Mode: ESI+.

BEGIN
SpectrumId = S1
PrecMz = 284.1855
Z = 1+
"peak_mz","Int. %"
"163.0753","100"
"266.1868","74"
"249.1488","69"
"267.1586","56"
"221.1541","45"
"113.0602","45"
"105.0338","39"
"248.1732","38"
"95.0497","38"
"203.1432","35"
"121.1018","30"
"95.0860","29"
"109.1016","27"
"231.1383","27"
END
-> Neutral losses: H2O + NH3 to 249.1488. Fragment formulas: 249.1488 C15H21O3+, 221.1541 C14H21O2+, 113.0602 C6H9O2+. Ion C15H26NO4+, likely [M+NH4]+ of C15H22O4; structure open. (p = 0.94). RT 7.5 min.

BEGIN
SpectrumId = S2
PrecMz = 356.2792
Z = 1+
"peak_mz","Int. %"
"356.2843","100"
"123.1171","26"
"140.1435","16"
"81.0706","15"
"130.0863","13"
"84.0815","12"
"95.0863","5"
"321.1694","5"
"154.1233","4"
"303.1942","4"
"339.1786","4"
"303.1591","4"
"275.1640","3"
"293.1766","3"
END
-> Tentative formulas, best first: C20H38NO4+ 0.90. Assuming C20H38NO4+: assigned ions: 140.1435 C9H18N+, 130.0863 C6H12NO2+, 123.1171 C9H15+, 81.0706 C6H9+. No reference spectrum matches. RT 7.6 min.

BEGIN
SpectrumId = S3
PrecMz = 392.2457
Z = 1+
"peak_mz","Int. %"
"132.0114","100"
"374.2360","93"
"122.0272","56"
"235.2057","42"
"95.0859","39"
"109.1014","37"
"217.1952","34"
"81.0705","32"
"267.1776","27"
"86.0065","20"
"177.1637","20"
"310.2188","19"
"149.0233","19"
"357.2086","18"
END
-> Neutral losses: H2O to 374.2360. Tentative formulas, best first: C19H38NO5S+ 0.80. Top candidate: [M+H]+ of C19H37NO5S. Assuming C19H38NO5S+: fragments: 374.2360 C19H36NO4S+, 132.0114 C4H6NO2S+. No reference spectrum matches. RT 8.0 min.

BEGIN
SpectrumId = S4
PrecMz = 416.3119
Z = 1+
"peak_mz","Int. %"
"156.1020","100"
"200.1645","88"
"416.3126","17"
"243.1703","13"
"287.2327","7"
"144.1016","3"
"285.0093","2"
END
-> Fragments with one fitting formula: 156.1020 C8H14NO2+. Tentative formulas, best first: C21H42N3O5+ 0.41. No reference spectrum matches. RT 8.1 min.

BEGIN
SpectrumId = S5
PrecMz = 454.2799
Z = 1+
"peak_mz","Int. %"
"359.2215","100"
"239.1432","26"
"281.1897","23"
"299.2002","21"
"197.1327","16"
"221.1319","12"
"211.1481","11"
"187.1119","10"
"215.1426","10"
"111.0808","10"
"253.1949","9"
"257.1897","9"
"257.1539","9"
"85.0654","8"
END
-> Main product ions: 239.1432 C17H19O+, 211.1481 C16H19+, 197.1327 C15H17+, 187.1119 C13H15O+, 111.0808 C7H11O+, 85.0654 C5H9O+. Ion C24H40NO7+, likely [M+NH4]+ of C24H36O7; structure open. RT 8.2 min.

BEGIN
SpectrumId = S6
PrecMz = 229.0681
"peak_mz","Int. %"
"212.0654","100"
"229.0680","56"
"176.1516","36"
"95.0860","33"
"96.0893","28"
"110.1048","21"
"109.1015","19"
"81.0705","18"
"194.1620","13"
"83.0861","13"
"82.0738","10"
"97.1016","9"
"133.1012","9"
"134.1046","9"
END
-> Best ion formula, uncertain: C14H13OS+. RT 8.2 min.

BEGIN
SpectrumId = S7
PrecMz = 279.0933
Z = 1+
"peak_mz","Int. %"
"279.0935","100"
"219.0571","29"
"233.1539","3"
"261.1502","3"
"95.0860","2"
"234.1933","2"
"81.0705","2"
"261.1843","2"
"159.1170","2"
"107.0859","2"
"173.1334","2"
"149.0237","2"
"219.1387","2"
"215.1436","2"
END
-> Composition C18H16OP+; not identified further. RT 8.4 min.

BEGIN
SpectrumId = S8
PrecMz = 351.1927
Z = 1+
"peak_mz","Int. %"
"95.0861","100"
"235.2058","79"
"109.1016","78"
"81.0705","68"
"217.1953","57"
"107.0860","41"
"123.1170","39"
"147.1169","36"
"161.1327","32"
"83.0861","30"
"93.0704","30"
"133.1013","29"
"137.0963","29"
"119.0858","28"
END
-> Best ion formula, uncertain: C18H32KO4+. Another ion of the same compound would help confirm this. (p = 0.53). RT 8.7 min.

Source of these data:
Source given for the study: environmental samples
Acquired on: Q Exactive
Preparation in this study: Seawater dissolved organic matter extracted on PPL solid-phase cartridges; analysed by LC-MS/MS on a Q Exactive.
Run details: extract: PPL solid phase extraction; material: seawater dissolved organic matter (PPL extract); setting: coastal survey (MBHUI)
Study: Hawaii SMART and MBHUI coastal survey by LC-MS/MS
